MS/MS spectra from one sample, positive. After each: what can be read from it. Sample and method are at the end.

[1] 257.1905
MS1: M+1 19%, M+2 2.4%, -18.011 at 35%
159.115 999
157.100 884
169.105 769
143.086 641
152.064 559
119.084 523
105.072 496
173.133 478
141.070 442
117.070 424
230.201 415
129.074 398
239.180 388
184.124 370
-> The ion is C18H25O+. Much of the strong signal is not assigned to this ion. tR 269 s. Collision energy 15.

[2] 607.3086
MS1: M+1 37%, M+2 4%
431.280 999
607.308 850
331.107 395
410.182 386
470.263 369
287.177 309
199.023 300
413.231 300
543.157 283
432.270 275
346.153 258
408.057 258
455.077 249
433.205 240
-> Likely Cholic acid glucuronide, CC(CCC(=O)O)C1CCC2C3C(O)CC4CC(OC5OC(C(=O)O)C(O)C(O)C5O)CCC4(C)C3CC(O)C12C or a close isomer (C30H48O11, [M+Na]+). Class: Steroids and steroid derivatives. A better scan would help confirm this. tR 406 s. Collision energy 15.
Peak formulas, by exact mass: 607.308: C30H48NaO11+ precursor | 413.231: C23H34NaO5+ | 199.023: C8H7O6+
Structure candidates for C30H48O11 [M+Na]+, most likely first: choloyl-24-O-(beta-glucuronate), CC(CCC(=O)OC1OC(C(=O)O)C(O)C(O)C1O)C1CCC2C3C(O)CC4CC(O)CCC4(C)C3CC(O)C12C (0.06) | Cholic acid glucuronide, CC(CCC(=O)O)C1CCC2C3C(O)CC4CC(OC5OC(C(=O)O)C(O)C(O)C5O)CCC4(C)C3CC(O)C12C (0.04) | none of these (0.90)

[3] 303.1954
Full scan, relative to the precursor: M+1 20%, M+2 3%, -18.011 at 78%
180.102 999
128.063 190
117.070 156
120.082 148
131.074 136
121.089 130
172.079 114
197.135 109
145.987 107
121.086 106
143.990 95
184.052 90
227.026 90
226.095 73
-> Low-mass fragments fit 121.086 C5H13O3+, 117.070 C9H9+. tR 361 s. Collision energy 15.

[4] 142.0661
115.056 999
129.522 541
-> The ion is C10H8N+. A better scan would help confirm this. Much of the strong signal is not assigned to this ion. The spectrum may be mixed. tR 226 s. Collision energy 15.

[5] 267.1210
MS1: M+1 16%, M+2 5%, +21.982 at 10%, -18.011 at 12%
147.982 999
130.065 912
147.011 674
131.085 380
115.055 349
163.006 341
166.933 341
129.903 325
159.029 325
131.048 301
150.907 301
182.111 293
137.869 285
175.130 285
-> Low-mass fragments fit 130.065 C9H8N+, 115.055 C9H7+. tR 169 s. Collision energy 15.

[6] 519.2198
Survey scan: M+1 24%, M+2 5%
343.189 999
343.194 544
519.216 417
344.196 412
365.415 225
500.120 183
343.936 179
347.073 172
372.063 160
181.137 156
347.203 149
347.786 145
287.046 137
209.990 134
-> Ion formula probably C25H36NaO10+. tR 360 s. Collision energy 15.
Peak formulas, by exact mass: 519.216: C25H36NaO10+ precursor | 347.073: C15H16NaO8+ | 343.194: C14H31O9+ | 343.189: C19H28NaO4+

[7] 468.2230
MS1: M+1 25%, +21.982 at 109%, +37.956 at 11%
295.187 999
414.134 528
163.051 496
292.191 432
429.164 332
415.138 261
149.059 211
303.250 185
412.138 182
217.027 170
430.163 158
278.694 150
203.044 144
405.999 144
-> Ion formula probably C23H34NO9+. A better scan would help confirm this. Much of the strong signal is not assigned to this ion. tR 370 s. Collision energy 15.

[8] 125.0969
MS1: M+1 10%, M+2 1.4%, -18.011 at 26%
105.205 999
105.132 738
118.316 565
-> Ion formula probably C8H13O+. This ion alone may not settle the call. Much of the strong signal is not assigned to this ion. tR 280 s. Collision energy 15.

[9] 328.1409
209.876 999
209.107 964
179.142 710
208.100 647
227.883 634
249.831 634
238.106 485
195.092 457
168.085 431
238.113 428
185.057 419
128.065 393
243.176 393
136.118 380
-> Unassigned. The spectrum may be mixed. tR 421 s. Collision energy 15.

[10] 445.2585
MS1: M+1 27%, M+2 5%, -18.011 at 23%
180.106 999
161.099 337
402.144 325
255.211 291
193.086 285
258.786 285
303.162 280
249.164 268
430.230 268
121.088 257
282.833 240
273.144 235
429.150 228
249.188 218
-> Unassigned. tR 378 s. Collision energy 15.

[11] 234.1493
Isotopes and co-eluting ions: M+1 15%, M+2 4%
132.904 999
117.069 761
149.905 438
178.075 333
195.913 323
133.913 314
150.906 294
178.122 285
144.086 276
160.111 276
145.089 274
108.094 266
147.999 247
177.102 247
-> Ion formula probably C14H20NO2+. Much of the strong signal is not assigned to this ion. tR 260 s. Collision energy 15.

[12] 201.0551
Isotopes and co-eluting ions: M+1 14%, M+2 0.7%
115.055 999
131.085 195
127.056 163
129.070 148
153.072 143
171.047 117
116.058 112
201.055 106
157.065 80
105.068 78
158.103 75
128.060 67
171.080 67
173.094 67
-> Ion formula probably C12H9O3+. tR 384 s. Collision energy 15.
Peak formulas, by exact mass: 201.055: C12H9O3+ precursor | 157.065: C11H9O+ | 129.070: C10H9+ | 115.055: C9H7+

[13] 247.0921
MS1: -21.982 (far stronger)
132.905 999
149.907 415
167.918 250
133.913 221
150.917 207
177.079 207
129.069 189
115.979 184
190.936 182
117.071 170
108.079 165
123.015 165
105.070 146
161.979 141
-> Low-mass fragments fit 117.071 C9H9+, 105.070 C8H9+. tR 162 s. Collision energy 15.

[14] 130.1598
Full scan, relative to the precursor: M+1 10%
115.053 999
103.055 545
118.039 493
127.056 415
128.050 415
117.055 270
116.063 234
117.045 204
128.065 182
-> Unassigned. tR 137 s. Collision energy 15.

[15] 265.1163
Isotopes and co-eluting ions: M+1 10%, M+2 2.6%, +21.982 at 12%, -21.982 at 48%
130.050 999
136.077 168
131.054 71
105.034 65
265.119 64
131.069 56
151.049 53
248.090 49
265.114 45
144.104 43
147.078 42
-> Likely formula C11H18N2O4 ([M+Na]+, ion C11H18N2NaO4+). Class: Carboxylic acids and derivatives. This ion alone may not settle the call. tR 139 s. Collision energy 15.
Peak formulas, by exact mass: 265.119: C11H18N2NaO4+ precursor | 265.114: C11H18N2NaO4+ precursor | 248.090: C11H15NNaO4+ | 151.049: C7H7N2O2+ | 147.078: C8H12NaO+ | 136.077: C8H10NO+ | 130.050: C5H8NO3+ | 105.034: C7H5O+

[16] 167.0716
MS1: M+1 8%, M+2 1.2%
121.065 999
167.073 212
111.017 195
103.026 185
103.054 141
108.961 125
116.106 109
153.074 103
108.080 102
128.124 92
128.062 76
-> Likely formula C9H10O3 ([M+H]+, ion C9H11O3+). A better scan would help confirm this. tR 297 s. Collision energy 15.
Peak formulas, by exact mass: 121.065: C8H9O+ | 103.054: C8H7+
Structure candidates for C9H10O3 [M+H]+, most likely first: 3-Methoxyphenylacetic acid, COc1cccc(CC(=O)O)c1 (0.05) | 2-(4-hydroxyphenyl)propionic acid, CC(C(=O)O)c1ccc(O)cc1 (0.05) | none of these (0.90)

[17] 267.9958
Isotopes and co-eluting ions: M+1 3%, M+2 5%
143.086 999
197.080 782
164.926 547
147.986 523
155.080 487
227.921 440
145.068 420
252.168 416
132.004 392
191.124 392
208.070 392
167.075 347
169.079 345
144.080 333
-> Unknown. tR 178 s. Collision energy 15.

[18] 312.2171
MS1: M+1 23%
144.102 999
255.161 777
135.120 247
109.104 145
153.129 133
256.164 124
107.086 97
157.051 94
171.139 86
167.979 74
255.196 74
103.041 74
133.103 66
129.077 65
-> Ion formula probably C17H30NO4+. Class: Fatty Acyls. tR 406 s. Collision energy 15.
Peak formulas, by exact mass: 255.196: C15H27O3+ | 255.161: C14H23O4+ | 171.139: C10H19O2+ | 157.051: C7H9O4+ | 144.102: C7H14NO2+ | 107.086: C8H11+

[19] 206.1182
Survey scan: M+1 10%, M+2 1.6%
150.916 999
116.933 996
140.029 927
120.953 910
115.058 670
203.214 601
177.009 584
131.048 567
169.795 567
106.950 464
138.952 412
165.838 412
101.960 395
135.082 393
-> Ion formula probably C12H16NO2+. A better scan would help confirm this. Much of the strong signal is not assigned to this ion. tR 260 s. Collision energy 15.

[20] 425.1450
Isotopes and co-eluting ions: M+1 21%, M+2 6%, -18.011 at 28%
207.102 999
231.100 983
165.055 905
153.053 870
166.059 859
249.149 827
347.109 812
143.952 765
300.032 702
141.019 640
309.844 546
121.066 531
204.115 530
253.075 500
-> Ion formula probably C20H25O10+. A better scan would help confirm this. tR 241 s. Collision energy 15.

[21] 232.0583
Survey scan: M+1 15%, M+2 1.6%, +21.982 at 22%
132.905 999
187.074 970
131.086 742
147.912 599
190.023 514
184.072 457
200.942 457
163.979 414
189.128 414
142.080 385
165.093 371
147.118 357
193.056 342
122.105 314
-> No annotation. tR 214 s. Collision energy 15.

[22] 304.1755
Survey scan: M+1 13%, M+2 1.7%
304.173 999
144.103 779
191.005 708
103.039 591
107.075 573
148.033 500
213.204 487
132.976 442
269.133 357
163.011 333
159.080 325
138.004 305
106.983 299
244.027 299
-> Low-mass fragments fit 103.039 C4H7O3+. tR 145 s. Collision energy 15.

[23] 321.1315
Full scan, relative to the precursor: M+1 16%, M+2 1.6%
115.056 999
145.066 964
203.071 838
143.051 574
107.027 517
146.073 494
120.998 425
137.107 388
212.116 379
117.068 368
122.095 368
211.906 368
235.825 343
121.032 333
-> No confident match or formula. tR 365 s. Collision energy 15.

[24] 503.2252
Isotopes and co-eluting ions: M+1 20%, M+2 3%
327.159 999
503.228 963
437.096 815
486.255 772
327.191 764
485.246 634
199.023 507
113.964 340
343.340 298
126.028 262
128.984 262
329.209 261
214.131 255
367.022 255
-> Neutral losses: C6H8O6 to 327.191. tR 394 s. Collision energy 15.

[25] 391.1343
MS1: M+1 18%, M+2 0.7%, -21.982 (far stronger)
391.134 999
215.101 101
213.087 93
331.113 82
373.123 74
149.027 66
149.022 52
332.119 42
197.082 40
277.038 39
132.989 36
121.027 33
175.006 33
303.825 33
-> Neutral losses: H2O to 373.123, C2H4O2 to 331.113, C6H8O6 to 215.101. tR 289 s. Collision energy 15.

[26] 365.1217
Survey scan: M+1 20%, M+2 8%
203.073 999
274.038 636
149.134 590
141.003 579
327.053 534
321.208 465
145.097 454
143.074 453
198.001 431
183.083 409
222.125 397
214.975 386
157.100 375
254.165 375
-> Low-mass fragments fit 149.134 C11H17+. tR 382 s. Collision energy 15.

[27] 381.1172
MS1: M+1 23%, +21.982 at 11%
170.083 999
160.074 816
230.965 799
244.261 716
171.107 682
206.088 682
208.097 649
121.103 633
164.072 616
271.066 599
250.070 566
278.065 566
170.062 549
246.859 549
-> Ion formula probably C18H21O9+. A better scan would help confirm this. Much of the strong signal is not assigned to this ion. tR 163 s. Collision energy 15.

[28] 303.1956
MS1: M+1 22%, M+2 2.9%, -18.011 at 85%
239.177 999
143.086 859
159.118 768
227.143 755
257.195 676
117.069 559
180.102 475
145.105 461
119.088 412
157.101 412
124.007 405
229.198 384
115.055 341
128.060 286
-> The ion is C19H27O3+. Much of the strong signal is not assigned to this ion. tR 270 s. Collision energy 15.

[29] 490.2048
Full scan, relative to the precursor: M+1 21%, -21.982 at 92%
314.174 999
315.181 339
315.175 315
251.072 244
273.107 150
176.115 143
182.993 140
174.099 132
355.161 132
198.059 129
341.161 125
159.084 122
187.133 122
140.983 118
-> Likely formula C23H33NO9 ([M+Na]+, ion C23H33NNaO9+). This ion alone may not settle the call. tR 369 s. Collision energy 15.
Peak formulas, by exact mass: 341.161: C17H25O7+ | 315.181: C16H27O6+ | 314.174: C17H25NNaO3+ | 198.059: C5H12NO7+ | 187.133: C10H19O3+

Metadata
Instrument: Waters SYNAPT G2-S
